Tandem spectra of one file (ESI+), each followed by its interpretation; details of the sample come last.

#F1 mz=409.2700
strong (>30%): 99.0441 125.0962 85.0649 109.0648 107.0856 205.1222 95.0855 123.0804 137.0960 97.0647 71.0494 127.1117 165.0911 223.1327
Ion formula probably C22H37N2O5+. This ion alone may not settle the call. Confidence 0.68. Elutes at 184 s.
Assigned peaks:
223.1327 = C13H19O3+
205.1222 = C13H17O2+
165.0911 = C10H13O2+
137.0960 = C9H13O+
127.1117 = C8H15O+
125.0962 = C8H13O+
109.0648 = C7H9O+
107.0856 = C8H11+
99.0441 = C5H7O2+
97.0647 = C6H9O+
95.0855 = C7H11+
85.0649 = C5H9O+
71.0494 = C4H7O+

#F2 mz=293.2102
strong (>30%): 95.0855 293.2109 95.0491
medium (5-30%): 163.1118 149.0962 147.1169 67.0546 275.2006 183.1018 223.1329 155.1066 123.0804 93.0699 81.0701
Composition C18H29O3+; not identified further. Class: Fatty Acyls. This scan alone may not settle the call. Confidence 0.96. Elutes at 184 s.
Assigned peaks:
293.2109 = precursor
275.2006 = C18H27O2+
223.1329 = C13H19O3+
183.1018 = C10H15O3+
163.1118 = C11H15O+
155.1066 = C9H15O2+
149.0962 = C10H13O+
147.1169 = C11H15+
95.0855 = C7H11+
95.0491 = C6H7O+
93.0699 = C7H9+
81.0701 = C6H9+
67.0546 = C5H7+

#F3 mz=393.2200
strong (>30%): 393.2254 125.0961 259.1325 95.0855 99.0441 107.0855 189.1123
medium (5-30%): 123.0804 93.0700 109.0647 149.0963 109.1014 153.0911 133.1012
Fragments with one fitting formula: 149.0963 C10H13O+, 133.1012 C10H13+, 109.1014 C8H13+, 107.0855 C8H11+, 95.0855 C7H11+, 93.0700 C7H9+. Elutes at 185 s.

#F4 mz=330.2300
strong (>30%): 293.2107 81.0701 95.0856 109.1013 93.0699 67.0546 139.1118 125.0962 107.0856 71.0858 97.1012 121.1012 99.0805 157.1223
Formula candidates: C16H33N3O2P+, score 0.21. Fragments with one fitting formula: 121.1012 C9H13+, 109.1013 C8H13+, 107.0856 C8H11+, 97.1012 C7H13+, 95.0856 C7H11+, 93.0699 C7H9+, 81.0701 C6H9+, 71.0858 C5H11+, 67.0546 C5H7+. Elutes at 185 s.

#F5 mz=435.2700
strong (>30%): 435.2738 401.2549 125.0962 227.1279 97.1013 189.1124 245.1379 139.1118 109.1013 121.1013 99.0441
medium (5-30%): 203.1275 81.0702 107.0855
Fragments with one fitting formula: 121.1013 C9H13+, 109.1013 C8H13+, 107.0855 C8H11+, 97.1013 C7H13+, 81.0702 C6H9+. Elutes at 185 s.

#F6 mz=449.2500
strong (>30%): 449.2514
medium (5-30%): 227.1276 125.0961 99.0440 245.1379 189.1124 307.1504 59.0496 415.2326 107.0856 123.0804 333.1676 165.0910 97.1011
C23H38NaO7+; most likely C23H38O7 as [M+Na]+. No structure assigned. This scan alone may not settle the call. Confidence 0.71. Elutes at 186 s.
Assigned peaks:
449.2514 = precursor
333.1676 = C17H26NaO5+
307.1504 = C15H24NaO5+
245.1379 = C12H21O5+
227.1276 = C12H19O4+
189.1124 = C9H17O4+
165.0910 = C10H13O2+
125.0961 = C8H13O+
107.0856 = C8H11+
99.0440 = C5H7O2+
97.1011 = C7H13+
59.0496 = C3H7O+

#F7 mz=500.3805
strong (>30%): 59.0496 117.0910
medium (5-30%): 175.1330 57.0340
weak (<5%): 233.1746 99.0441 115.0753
[M+NH4]+ of C24H50O9, probably PPG (8), CC(O)COC(C)COC(C)COC(C)COC(C)COC(C)COC(C)COC(C)CO. Class: Organooxygen compounds. Confidence 0.71. Elutes at 186 s.
Assigned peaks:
233.1746 = C12H25O4+
175.1330 = C9H19O3+
117.0910 = C6H13O2+
59.0496 = C3H7O+
57.0340 = C3H5O+
Candidates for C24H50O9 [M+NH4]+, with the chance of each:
71% PPG (8), CC(O)COC(C)COC(C)COC(C)COC(C)COC(C)COC(C)COC(C)CO
6% CC(O)COC(C)COC(C)COC(C)COCC(C)OCC(C)OCC(C)OCC(C)O
23% not listed

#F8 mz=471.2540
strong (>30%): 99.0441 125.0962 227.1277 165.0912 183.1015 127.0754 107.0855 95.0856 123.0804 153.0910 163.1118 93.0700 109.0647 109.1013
Formula candidates: C31H35O4+, score 0.33. Fragments with one fitting formula: 109.1013 C8H13+, 107.0855 C8H11+, 95.0856 C7H11+, 93.0700 C7H9+. Elutes at 186 s.

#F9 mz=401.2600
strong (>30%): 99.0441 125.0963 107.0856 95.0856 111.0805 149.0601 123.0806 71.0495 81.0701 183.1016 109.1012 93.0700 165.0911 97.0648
Fragments with one fitting formula: 125.0963 C8H13O+, 109.1012 C8H13+, 107.0856 C8H11+, 95.0856 C7H11+, 93.0700 C7H9+, 81.0701 C6H9+, 71.0495 C4H7O+. Elutes at 187 s.

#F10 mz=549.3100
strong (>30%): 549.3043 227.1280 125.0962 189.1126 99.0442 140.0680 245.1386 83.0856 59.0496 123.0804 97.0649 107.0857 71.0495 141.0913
Fragments with one fitting formula: 141.0913 C8H13O2+, 107.0857 C8H11+, 97.0649 C6H9O+, 83.0856 C6H11+, 71.0495 C4H7O+, 59.0496 C3H7O+. Elutes at 187 s.

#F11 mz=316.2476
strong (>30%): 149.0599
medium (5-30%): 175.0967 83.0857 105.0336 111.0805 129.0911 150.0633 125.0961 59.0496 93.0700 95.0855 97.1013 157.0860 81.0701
Composition C17H34NO4+; not identified further. This scan alone may not settle the call. Confidence 0.96. Elutes at 187 s.
Assigned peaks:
175.0967 = C8H15O4+
157.0860 = C8H13O3+
149.0599 = C9H9O2+
129.0911 = C7H13O2+
125.0961 = C8H13O+
111.0805 = C7H11O+
105.0336 = C7H5O+
97.1013 = C7H13+
95.0855 = C7H11+
93.0700 = C7H9+
83.0857 = C6H11+
81.0701 = C6H9+
59.0496 = C3H7O+

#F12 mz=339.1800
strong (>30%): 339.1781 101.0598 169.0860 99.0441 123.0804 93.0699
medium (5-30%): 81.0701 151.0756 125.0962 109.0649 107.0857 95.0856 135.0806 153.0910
Ion formula probably C16H28NaO6+. This ion alone may not settle the call. Confidence 0.68. Elutes at 188 s.
Assigned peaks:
339.1781 = precursor
169.0860 = C9H13O3+
153.0910 = C9H13O2+
151.0756 = C9H11O2+
135.0806 = C9H11O+
125.0962 = C8H13O+
109.0649 = C7H9O+
107.0857 = C8H11+
101.0598 = C5H9O2+
99.0441 = C5H7O2+
95.0856 = C7H11+
93.0699 = C7H9+
81.0701 = C6H9+

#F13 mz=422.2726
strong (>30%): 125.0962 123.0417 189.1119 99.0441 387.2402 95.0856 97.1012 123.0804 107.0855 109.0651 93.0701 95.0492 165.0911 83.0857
C20H40NO8+; most likely C20H36O8 as [M+NH4]+. No structure assigned. Confidence 0.80. Elutes at 188 s.
Assigned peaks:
387.2402 = C20H35O7+
189.1119 = C9H17O4+
165.0911 = C10H13O2+
125.0962 = C8H13O+
109.0651 = C7H9O+
107.0855 = C8H11+
99.0441 = C5H7O2+
97.1012 = C7H13+
95.0856 = C7H11+
95.0492 = C6H7O+
93.0701 = C7H9+
83.0857 = C6H11+
Candidates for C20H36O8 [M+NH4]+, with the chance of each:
10% CC1CC(O)(CO)C(=O)C(C)C(O)C(C)C(C)OC(=O)C(C)C(O)C(C)C1O
90% not listed

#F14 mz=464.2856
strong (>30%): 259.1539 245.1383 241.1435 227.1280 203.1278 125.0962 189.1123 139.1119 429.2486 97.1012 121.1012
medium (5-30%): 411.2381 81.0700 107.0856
Ion formula probably C22H42NO9+. Elutes at 188 s.
Assigned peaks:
429.2486 = C22H37O8+
411.2381 = C22H35O7+
259.1539 = C13H23O5+
245.1383 = C12H21O5+
241.1435 = C13H21O4+
227.1280 = C12H19O4+
203.1278 = C10H19O4+
189.1123 = C9H17O4+
139.1119 = C9H15O+
125.0962 = C8H13O+
121.1012 = C9H13+
107.0856 = C8H11+
97.1012 = C7H13+
81.0700 = C6H9+

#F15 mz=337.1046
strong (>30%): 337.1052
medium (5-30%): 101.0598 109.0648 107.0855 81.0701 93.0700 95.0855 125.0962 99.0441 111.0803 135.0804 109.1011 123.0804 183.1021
Ion formula probably C15H22KO6+. This scan alone may not settle the call. Confidence 0.84. Elutes at 188 s.
Assigned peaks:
337.1052 = precursor
183.1021 = C10H15O3+
135.0804 = C9H11O+
125.0962 = C8H13O+
111.0803 = C7H11O+
109.1011 = C8H13+
109.0648 = C7H9O+
107.0855 = C8H11+
101.0598 = C5H9O2+
99.0441 = C5H7O2+
95.0855 = C7H11+
93.0700 = C7H9+
81.0701 = C6H9+

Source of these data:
Species: Homo sapiens
Acquired on: Q Exactive
Study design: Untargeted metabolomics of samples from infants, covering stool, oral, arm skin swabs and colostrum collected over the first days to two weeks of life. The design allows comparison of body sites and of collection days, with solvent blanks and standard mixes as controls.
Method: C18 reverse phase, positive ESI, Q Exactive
Material: oral cavity swab
Extract: ethanol-water (9:1)
Time: day 5
